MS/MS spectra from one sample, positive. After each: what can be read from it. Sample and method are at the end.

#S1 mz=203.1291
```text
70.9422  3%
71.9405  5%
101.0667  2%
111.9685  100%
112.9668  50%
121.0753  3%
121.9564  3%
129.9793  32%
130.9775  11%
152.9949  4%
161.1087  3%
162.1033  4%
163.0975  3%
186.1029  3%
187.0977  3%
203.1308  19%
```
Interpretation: Tentative composition C11H15N4+. This spectrum alone may not be enough to confirm it. Some main peaks are unassigned, so the spectrum may be mixed. Retention time: 8.9 min.

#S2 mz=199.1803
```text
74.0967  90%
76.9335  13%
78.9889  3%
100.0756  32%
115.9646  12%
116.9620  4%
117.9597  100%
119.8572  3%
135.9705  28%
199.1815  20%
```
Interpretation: C11H23N2O+; most likely C11H22N2O as [M+H]+. No structure assigned. Retention time: 9.0 min.

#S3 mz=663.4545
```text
57.0705  31% C4H9+ (*C(C)(C)C)
73.9357  4%
136.0620  21%
327.0774  30% C18H16O4P+
383.1417  63% C22H24O4P+
439.2040  66% C26H32O4P+
440.2069  5%
495.2668  100% C30H40O4P+ (loss of C12H24)
496.2699  18%
551.3294  53% C34H48O4P+ (loss of C8H16)
552.3322  9%
583.2737  5%
607.3931  19% C38H56O4P+ (loss of C4H8)
```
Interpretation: [M+H]+ of C42H63O4P, probably Tris(2,4-di-tert-butylphenyl)phosphate, CC(C)(C)c1ccc(OP(=O)(Oc2ccc(C(C)(C)C)cc2C(C)(C)C)Oc2ccc(C(C)(C)C)cc2C(C)(C)C)c(C(C)(C)C)c1. Retention time: 9.2 min.
Structure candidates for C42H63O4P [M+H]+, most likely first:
- Tris(2,4-di-tert-butylphenyl)phosphate, CC(C)(C)c1ccc(OP(=O)(Oc2ccc(C(C)(C)C)cc2C(C)(C)C)Oc2ccc(C(C)(C)C)cc2C(C)(C)C)c(C(C)(C)C)c1: 81%
- something else: 19%

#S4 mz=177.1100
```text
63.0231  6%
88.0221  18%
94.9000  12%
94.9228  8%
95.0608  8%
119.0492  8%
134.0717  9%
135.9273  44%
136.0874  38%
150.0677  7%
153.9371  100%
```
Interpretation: Low-mass fragments fit 95.0608 C5H7N2+. Retention time: 9.2 min.

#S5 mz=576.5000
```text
57.0704  36% C4H9+
67.0547  10% C5H7+
69.0705  11% C5H9+
71.0857  10% C5H11+
81.0699  24% C6H9+
83.0858  10% C6H11+
85.1013  8% C6H13+
95.0856  12% C7H11+
97.1011  6% C7H13+
109.1012  7% C8H13+
135.1169  8% C10H15+
136.1077  6%
149.0601  10% C9H9O2+
177.0550  100% C10H9O3+
204.2529  6%
205.1224  26% C13H17O2+
233.1181  48% C14H17O3+
543.6429  8%
```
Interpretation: C36H66NO4+; most likely C36H62O4 as [M+NH4]+. No structure assigned. Retention time: 9.4 min.

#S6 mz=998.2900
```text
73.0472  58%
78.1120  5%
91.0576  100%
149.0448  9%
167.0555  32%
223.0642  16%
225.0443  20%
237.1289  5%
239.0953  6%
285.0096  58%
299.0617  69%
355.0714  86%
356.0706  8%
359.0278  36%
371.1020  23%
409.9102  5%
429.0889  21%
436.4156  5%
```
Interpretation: Likely siloxane background ion. Retention time: 9.6 min.

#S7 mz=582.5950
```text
280.2629  4% C18H34NO+
281.2672  2%
281.2950  36% C18H37N2+
282.2788  100% C18H36NO+
283.2827  10%
297.2895  1%
298.2730  2%
299.3057  22% C18H39N2O+
300.3093  1%
310.3118  2%
311.3145  2%
326.3040  1%
537.5348  9% C34H69N2O2+ (loss of C2H7N)
538.5395  1%
```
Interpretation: Likely N-[2-(hexadecanoylamino)ethyl]octadecanamide, CCCCCCCCCCCCCCCCCC(=O)NCCNC(=O)CCCCCCCCCCCCCCC or a close isomer (C36H72N2O2, [M+NH4]+). Retention time: 9.7 min.
Structure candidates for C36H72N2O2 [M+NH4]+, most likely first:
- N-[2-(hexadecanoylamino)ethyl]octadecanamide, CCCCCCCCCCCCCCCCCC(=O)NCCNC(=O)CCCCCCCCCCCCCCC: 71%
- something else: 29%

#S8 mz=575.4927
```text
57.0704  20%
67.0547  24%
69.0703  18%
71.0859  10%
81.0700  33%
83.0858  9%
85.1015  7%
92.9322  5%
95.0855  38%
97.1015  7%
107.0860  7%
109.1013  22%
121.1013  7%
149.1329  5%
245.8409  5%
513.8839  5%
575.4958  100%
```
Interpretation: Formula candidates: C39H63N2O+, score 0.43. Low-mass fragments fit 149.1329 C11H17+, 121.1013 C9H13+, 109.1013 C8H13+, 107.0860 C8H11+, 97.1015 C7H13+, 95.0855 C7H11+, 85.1015 C6H13+, 83.0858 C6H11+, 81.0700 C6H9+, 71.0859 C5H11+, 69.0703 C5H9+, 67.0547 C5H7+, 57.0704 C4H9+. Retention time: 9.7 min.

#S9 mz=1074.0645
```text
254.2478  1%
281.2952  37% C18H37N2+
282.2789  100% C18H36NO+
283.2825  7%
299.3056  26% C18H39N2O+
300.3094  2%
310.3094  1%
537.5361  18%
538.5390  3%
```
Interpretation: Tentative composition C68H137N4O4+. Retention time: 9.7 min.
Structure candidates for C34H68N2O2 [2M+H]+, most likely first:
- N-[2-(hexadecanoylamino)ethyl]hexadecanamide, CCCCCCCCCCCCCCCC(=O)NCCNC(=O)CCCCCCCCCCCCCCC: 30%
- 2-pentyl-N-[2-(2-pentylundecanoylamino)ethyl]undecanamide, CCCCCCCCCC(CCCCC)C(=O)NCCNC(=O)C(CCCCC)CCCCCCCCC: 3%
- CCCCCCCCCCCCCCCC(=O)NCC(C)CNC(=O)CCCCCCCCCCCCC (in silico): 3%
- something else: 64%

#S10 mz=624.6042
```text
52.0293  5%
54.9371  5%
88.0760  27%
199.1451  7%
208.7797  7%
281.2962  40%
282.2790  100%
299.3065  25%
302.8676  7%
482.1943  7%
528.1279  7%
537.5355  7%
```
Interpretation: Formula candidates: C38H78N3O3+, score 0.10. Low-mass fragments fit 88.0760 C4H10NO+. Retention time: 9.8 min.

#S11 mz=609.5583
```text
53.9431  5%
74.0968  43% C4H12N+
154.0069  7%
192.8451  7%
279.2794  14% C18H35N2+
280.2636  83% C18H34NO+
281.2936  9%
282.2790  73% C18H36NO+
295.7363  7%
297.2902  13% C18H37N2O+
299.3066  9% C18H39N2O+
302.8525  7%
308.2910  48%
309.3255  16%
310.3093  100%
327.3381  12% C20H43N2O+
563.5546  12%
```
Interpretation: Tentative composition C37H73N2O4+. Retention time: 9.8 min.

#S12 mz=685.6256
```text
81.0699  4% C6H9+
95.0858  10% C7H11+
105.0701  100% C8H9+
131.0861  16% C10H11+
135.8466  5%
384.3277  34% C26H42NO+
386.3421  67% C26H44NO+
401.3542  19% C26H45N2O+
403.3683  18% C26H47N2O+
```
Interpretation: C44H81N2O3+; most likely C44H80N2O3 as [M+H]+. No structure assigned. Retention time: 9.9 min.
Structure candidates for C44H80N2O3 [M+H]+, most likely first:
- CCCCCCCCCCCCCCCCCC(=O)NCc1cccc(CNC(=O)CCCCCCCCCCC(O)CCCCCC)c1: 30%
- something else: 70%

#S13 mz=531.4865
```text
62.0753  1%
82.0652  2%
170.0898  2%
264.2688  83% C18H34N+
265.2722  33%
338.1558  2%
350.3622  2%
531.4868  100% C32H64N2NaO2+ (precursor)
```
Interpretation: C32H64N2NaO2+; most likely C32H64N2O2 as [M+Na]+. No structure assigned. Another ion of the same compound would help confirm this. Retention time: 10.0 min.

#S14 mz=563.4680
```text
57.0707  4%
71.0861  1%
111.0444  5% C6H7O2+
153.0554  12% C8H9O3+
181.0505  9% C9H9O4+
181.1234  2%
191.1070  7% C12H15O2+
209.1178  100% C12H17O3+
210.1212  6%
219.1027  4%
237.1126  78% C13H17O4+
238.1166  4%
265.1798  2%
281.2964  1%
282.2789  6%
293.1747  5% C17H25O4+
307.3108  1%
308.2941  8%
```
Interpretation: C35H63O5+; most likely C35H62O5 as [M+H]+. No structure assigned. A better scan would help confirm this. Retention time: 10.2 min.

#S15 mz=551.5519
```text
57.0704  11% C4H9+
58.0657  6% C3H8N+
71.0861  11% C5H11+
81.0702  6% C6H9+
85.1012  6% C6H13+
95.0860  6% C7H11+
217.2724  5%
223.1444  5%
237.7536  7%
268.2632  7% C17H34NO+
282.2798  100% C18H36NO+
295.3111  72% C19H39N2+
296.2625  9%
296.2938  89%
297.2973  6%
310.3103  9% C20H40NO+
313.3207  41% C19H41N2O+
547.3470  6%
```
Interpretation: [M+H]+ of C35H70N2O2; a weak lead is N-[2-(hexadecanoylamino)ethyl]heptadecanamide, CCCCCCCCCCCCCCCCC(=O)NCCNC(=O)CCCCCCCCCCCCCCC or something close to it. Retention time: 10.3 min.
Structure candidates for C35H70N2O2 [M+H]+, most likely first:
- N-[2-(hexadecanoylamino)ethyl]heptadecanamide, CCCCCCCCCCCCCCCCC(=O)NCCNC(=O)CCCCCCCCCCCCCCC: 53%
- N-[3-(hexadecanoylamino)propyl]hexadecanamide, CCCCCCCCCCCCCCCC(=O)NCCCNC(=O)CCCCCCCCCCCCCCC: 8%
- something else: 39%

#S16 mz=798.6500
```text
56.9439  5%
252.2687  15% C17H34N+
264.2691  100% C18H34N+
291.1936  8%
291.9092  8%
600.5795  9%
742.8296  10%
```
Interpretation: Tentatively the lipid HexCer 40:2;O3 (C46H87NO9, [M+H]+). Another ion of the same compound would help confirm this. Retention time: 10.4 min.

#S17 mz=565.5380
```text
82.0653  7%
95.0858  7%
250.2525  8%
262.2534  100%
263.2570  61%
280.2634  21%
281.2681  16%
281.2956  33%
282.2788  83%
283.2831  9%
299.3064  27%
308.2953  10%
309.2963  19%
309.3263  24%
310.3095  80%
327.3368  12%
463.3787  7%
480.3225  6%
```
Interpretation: Tentative composition C36H70NO3+. The selected precursor is its M+1 isotope peak. Retention time: 10.4 min.

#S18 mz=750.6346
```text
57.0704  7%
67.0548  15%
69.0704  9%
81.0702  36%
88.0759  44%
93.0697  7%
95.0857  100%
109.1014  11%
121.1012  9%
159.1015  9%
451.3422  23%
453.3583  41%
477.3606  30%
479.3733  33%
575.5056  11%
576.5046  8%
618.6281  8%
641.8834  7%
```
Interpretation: Low-mass fragments fit 121.1012 C9H13+, 109.1014 C8H13+, 95.0857 C7H11+, 93.0697 C7H9+, 88.0759 C4H10NO+, 81.0702 C6H9+, 69.0704 C5H9+, 67.0548 C5H7+, 57.0704 C4H9+. Retention time: 10.4 min.

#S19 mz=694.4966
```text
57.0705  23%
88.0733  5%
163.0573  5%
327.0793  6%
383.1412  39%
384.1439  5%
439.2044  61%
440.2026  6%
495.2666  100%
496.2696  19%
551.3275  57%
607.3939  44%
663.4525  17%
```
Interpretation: Formula candidates: C43H69NO4P+, score 0.21. Low-mass fragments fit 57.0705 C4H9+. Retention time: 10.5 min.

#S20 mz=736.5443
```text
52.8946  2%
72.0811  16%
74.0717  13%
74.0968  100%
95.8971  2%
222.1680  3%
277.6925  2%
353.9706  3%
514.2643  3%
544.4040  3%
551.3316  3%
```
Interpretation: Low-mass fragments fit 74.0968 C4H12N+, 74.0717 C2H8N3+, 72.0811 C4H10N+. Retention time: 10.5 min.

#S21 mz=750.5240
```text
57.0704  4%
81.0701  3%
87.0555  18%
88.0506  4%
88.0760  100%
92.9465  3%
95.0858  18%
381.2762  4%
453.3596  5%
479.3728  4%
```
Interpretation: Formula candidates: C39H73N3NaO9+, score 0.77. Top candidate: [M+Na]+ of C39H73N3O9. If C39H73N3NaO9+: main product ions: 453.3596 C27H49O5+, 95.0858 C7H11+, 88.0760 C4H10NO+, 87.0555 C3H7N2O+, 57.0704 C4H9+. Retention time: 10.5 min.

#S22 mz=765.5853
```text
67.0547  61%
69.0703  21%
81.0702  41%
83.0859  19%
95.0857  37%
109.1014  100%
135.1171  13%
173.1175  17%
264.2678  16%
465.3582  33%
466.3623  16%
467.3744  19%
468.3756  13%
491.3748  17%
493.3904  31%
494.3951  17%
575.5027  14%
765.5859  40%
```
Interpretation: Low-mass fragments fit 173.1175 C9H17O3+, 135.1171 C10H15+, 109.1014 C8H13+, 95.0857 C7H11+, 83.0859 C6H11+, 81.0702 C6H9+, 69.0703 C5H9+, 67.0547 C5H7+. Retention time: 10.7 min.

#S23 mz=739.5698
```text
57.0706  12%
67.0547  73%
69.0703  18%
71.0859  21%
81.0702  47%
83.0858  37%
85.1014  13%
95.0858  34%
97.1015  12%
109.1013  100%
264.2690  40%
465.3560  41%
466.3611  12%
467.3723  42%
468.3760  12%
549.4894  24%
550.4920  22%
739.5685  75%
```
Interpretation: Low-mass fragments fit 109.1013 C8H13+, 97.1015 C7H13+, 95.0858 C7H11+, 85.1014 C6H13+, 83.0858 C6H11+, 81.0702 C6H9+, 71.0859 C5H11+, 69.0703 C5H9+, 67.0547 C5H7+, 57.0706 C4H9+. Retention time: 10.7 min.

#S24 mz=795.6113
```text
55.0550  17% C4H7+
67.0547  100% C5H7+
69.0705  37% C5H9+
79.0548  11% C6H7+
81.0702  74% C6H9+
83.0860  42% C6H11+
93.0702  18% C7H9+
95.0858  78% C7H11+
97.1013  25% C7H13+
107.0858  17% C8H11+
109.1015  86% C8H13+
195.0993  74% C9H16NaO3+
262.2540  16%
264.2688  92%
265.2733  15%
513.3582  41%
515.3727  17%
795.6113  72% C48H84NaO7+ (precursor)
```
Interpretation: Tentative composition C48H84NaO7+. Another ion of the same compound would help confirm this. Retention time: 10.8 min.

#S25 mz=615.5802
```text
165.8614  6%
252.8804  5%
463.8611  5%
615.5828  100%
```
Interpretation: Ion formula C38H76N2NaO2+; adduct and structure open. Another ion of the same compound would help confirm this. Retention time: 10.8 min.

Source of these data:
Organism: Mus musculus
MS platform: Q Exactive
Preparation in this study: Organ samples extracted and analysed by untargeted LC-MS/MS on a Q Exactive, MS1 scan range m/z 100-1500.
Sex: female
Material: brain
Data set: ABX 3D Mouse Plates 22-28
Tags: 3DMouse
MassIVE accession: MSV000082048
